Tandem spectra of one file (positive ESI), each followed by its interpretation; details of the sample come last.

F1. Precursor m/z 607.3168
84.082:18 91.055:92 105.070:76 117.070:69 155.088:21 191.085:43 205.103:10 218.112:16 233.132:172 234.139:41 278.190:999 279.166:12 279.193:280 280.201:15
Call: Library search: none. No formula scored well. Small ions: 117.070 C9H9+, 105.070 C8H9+, 91.055 C7H7+. RT = 3.8 min

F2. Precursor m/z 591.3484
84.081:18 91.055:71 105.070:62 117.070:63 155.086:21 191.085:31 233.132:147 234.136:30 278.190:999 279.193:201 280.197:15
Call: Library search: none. Candidate ion formulas, none certain: C29H55N2O6S2+ 0.43. Small ions: 117.070 C9H9+, 105.070 C8H9+, 91.055 C7H7+. RT = 3.8 min

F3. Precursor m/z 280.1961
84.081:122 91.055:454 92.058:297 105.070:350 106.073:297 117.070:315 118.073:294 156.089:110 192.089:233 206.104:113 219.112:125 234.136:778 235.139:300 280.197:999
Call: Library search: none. No formula scored well. RT = 3.8 min

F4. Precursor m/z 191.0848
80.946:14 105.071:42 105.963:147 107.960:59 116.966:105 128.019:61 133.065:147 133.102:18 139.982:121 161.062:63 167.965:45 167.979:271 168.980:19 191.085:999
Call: The ion is C15H11+. Possibly formed in the source. RT = 3.8 min

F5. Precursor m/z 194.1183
89.060:74 93.071:14 105.071:14 107.051:31 107.087:14 109.959:48 113.964:138 131.974:78 133.088:28 135.044:461[C8H7O2+ loss of C3H9N] 135.082:29 136.049:42 149.963:14 194.117:999[C11H16NO2+ (precursor)]
Call: Best ion formula, uncertain: C11H16NO2+. This scan alone may not settle the call. Estimated probability 0.89. RT = 3.9 min

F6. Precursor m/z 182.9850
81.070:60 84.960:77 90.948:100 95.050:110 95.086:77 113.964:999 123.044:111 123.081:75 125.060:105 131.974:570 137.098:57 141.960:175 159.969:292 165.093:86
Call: Probably not a sample metabolite as such: iron adduct ion, FeC5H7N2O2+. This scan alone may not settle the call. Estimated probability 0.92. RT = 3.9 min

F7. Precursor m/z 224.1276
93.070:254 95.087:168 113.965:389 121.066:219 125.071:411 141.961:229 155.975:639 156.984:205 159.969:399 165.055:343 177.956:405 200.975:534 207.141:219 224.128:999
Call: Best ion formula, uncertain: C12H18NO3+. Another ion of the same compound would help confirm this. Some main peaks are unassigned, so the spectrum may be mixed. RT = 3.9 min

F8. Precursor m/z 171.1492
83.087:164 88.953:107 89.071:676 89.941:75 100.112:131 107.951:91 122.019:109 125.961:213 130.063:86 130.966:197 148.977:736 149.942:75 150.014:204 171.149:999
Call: Ion C9H19N2O+, likely [M+H]+ of C9H18N2O; structure open. RT = 4.0 min

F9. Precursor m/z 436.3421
79.829:41 80.514:38 149.023:999[C8H5O3+] 150.028:144 167.036:175 196.726:44 202.517:45 316.617:56
Call: Ion C26H46NO4+, likely [M+NH4]+ of C26H42O4; structure open. Class: Benzene and substituted derivatives. Estimated probability 0.84. RT = 4.0 min.
Chance of each structure for C26H42O4 [M+NH4]+: 10% Dinonyl phthalate, CCCCCCCCCOC(=O)c1ccccc1C(=O)OCCCCCCCCC; 3% dinonan-2-yl benzene-1,3-dicarboxylate, CCCCCCCC(C)OC(=O)c1cccc(C(=O)OC(C)CCCCCCC)c1; 3% Di(2,6-dimethyl-4-heptyl) phthalate, CC(C)CC(CC(C)C)OC(=O)c1ccccc1C(=O)OC(CC(C)C)CC(C)C; 84% something else

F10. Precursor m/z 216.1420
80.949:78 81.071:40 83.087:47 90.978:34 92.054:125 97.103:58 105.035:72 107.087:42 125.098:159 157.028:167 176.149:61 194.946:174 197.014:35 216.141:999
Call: Best ion formula, uncertain: C11H22NOS+. This scan alone may not settle the call. RT = 4.0 min

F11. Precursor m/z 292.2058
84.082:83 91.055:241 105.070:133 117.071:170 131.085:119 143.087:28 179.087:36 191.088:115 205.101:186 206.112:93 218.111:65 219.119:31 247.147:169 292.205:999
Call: The ion is C21H26N+. This scan alone may not settle the call. RT = 4.0 min

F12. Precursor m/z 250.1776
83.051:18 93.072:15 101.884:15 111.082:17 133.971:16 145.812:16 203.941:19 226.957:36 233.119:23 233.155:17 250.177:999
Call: The ion is C13H25NNaO2+. Another ion of the same compound would help confirm this. RT = 4.1 min

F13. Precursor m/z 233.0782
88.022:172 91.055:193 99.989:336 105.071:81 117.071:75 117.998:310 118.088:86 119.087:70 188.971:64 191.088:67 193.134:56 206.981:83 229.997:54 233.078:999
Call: The ion is C11H14NaO4+. Another ion of the same compound would help confirm this. RT = 4.1 min

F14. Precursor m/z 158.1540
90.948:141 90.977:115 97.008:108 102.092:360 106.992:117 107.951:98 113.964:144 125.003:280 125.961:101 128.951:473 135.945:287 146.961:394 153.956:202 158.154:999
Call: Best ion formula, uncertain: C9H20NO+. Some main peaks are unassigned, so the spectrum may be mixed. RT = 4.1 min

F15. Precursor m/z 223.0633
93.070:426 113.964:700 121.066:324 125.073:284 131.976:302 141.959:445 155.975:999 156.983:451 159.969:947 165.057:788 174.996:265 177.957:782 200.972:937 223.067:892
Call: Reads as inorganic or metal-containing ion. This scan alone may not settle the call. Estimated probability 0.78. RT = 4.1 min

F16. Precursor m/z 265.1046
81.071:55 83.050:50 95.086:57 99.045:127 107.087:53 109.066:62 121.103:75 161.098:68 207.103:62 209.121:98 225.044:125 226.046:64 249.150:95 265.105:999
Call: Best ion formula, uncertain: C12H18NaO5+. This scan alone may not settle the call. RT = 4.1 min

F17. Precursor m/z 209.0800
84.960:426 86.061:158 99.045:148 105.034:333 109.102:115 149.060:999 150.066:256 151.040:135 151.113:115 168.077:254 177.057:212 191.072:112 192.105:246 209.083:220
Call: Ion C11H13O4+, likely [M+H]+ of C11H12O4; structure open. RT = 4.1 min

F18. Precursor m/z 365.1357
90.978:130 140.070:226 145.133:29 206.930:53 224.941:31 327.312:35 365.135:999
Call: Best ion formula, uncertain: C20H22NaO5+. Another ion of the same compound would help confirm this. RT = 4.2 min

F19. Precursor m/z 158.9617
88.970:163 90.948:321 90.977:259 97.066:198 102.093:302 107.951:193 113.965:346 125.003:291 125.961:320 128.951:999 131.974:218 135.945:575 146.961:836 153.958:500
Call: Reads as inorganic or metal-containing ion. Estimated probability 0.80. RT = 4.2 min

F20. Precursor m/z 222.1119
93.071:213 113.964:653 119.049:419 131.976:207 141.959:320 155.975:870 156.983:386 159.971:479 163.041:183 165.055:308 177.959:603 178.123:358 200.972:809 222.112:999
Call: The ion is C12H16NO3+. This scan alone may not settle the call. Some main peaks are unassigned, so the spectrum may be mixed. RT = 4.2 min

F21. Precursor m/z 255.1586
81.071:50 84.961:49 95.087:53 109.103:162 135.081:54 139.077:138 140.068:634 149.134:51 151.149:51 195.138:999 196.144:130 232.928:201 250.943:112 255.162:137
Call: Ion C14H23O4+, likely [M+H]+ of C14H22O4; structure open. RT = 4.2 min

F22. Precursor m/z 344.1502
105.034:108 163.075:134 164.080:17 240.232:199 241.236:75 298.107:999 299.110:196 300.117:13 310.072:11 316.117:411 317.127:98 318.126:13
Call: Best ion formula, uncertain: C19H22NO5+. RT = 4.3 min

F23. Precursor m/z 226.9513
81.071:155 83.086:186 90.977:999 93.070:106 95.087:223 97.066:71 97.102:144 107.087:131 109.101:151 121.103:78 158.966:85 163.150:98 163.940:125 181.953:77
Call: Probably not a sample metabolite as such: salt cluster ion, C3HO4F3Na3+. Estimated probability 0.95. RT = 4.3 min

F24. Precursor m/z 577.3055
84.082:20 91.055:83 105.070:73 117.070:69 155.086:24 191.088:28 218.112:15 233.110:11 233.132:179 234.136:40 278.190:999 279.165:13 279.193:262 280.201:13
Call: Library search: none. No formula scored well. Small ions: 117.070 C9H9+, 105.070 C8H9+, 91.055 C7H7+. RT = 4.3 min

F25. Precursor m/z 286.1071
95.087:19 108.045:22 113.061:71 121.029:21 142.066:19 156.012:44 240.913:26 263.882:19 268.070:51 268.096:999[C16H14NO3+ loss of H2O] 269.100:169 286.107:603[C16H16NO4+ (precursor)]
Call: [M+H]+ of C16H15NO4, probably Coumarin 343, O=C(O)c1cc2cc3c4c(c2oc1=O)CCCN4CCC3. Class: Coumarins and derivatives. Estimated probability 0.75. RT = 4.3 min.
Chance of each structure for C16H15NO4 [M+H]+: 75% Coumarin 343, O=C(O)c1cc2cc3c4c(c2oc1=O)CCCN4CCC3; 25% something else

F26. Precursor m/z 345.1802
268.057:31 268.070:52 268.096:999[C16H14NO3+ loss of C3H11NO] 269.100:199 286.078:22 286.107:479[C16H16NO4+ loss of C3H9N] 287.110:99 298.107:59 299.116:30 300.123:135[C17H18NO4+ loss of C2H7N] 301.131:30 316.124:28 317.126:13
Call: Best ion formula, uncertain: C19H25N2O4+. Estimated probability 0.77. RT = 4.4 min.
Chance of each structure for C19H21NO4 [M+NH4]+: 12% CCCOC(=O)c1cccc(N2C(=O)C3C4CCC(C4)C3C2=O)c1; 8% CC(C)OC(=O)c1cccc(N2C(=O)C3C4CCC(C4)C3C2=O)c1; 4% CC(C)OC(=O)c1cc2cc3c4c(c2oc1=O)CCCN4CCC3; 76% something else

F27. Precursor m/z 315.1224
95.050:13 105.034:184[C7H5O+] 149.060:999[C9H9O2+] 150.063:108
Call: Likely Diethylene glycol dibenzoate, O=C(OCCOCCOC(=O)c1ccccc1)c1ccccc1 or a close isomer (C18H18O5, [M+H]+). Estimated probability 0.89. RT = 4.4 min.
Chance of each structure for C18H18O5 [M+H]+: 42% Diethylene glycol dibenzoate, O=C(OCCOCCOC(=O)c1ccccc1)c1ccccc1; 58% something else

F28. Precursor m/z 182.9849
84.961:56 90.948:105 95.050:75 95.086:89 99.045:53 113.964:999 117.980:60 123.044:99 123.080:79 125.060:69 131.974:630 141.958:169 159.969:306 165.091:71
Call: Reads as inorganic or metal-containing ion. Estimated probability 0.80. RT = 4.4 min

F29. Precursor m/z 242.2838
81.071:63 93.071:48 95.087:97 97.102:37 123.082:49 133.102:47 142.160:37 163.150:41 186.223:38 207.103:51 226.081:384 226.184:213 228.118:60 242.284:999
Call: The ion is C16H36N+. This scan alone may not settle the call. RT = 4.4 min

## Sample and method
Mass spectrometer: Orbitrap (Q-Exactive)
Study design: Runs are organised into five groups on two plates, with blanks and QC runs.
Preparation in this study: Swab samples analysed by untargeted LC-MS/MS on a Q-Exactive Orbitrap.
Run type: pooled QC
Accession: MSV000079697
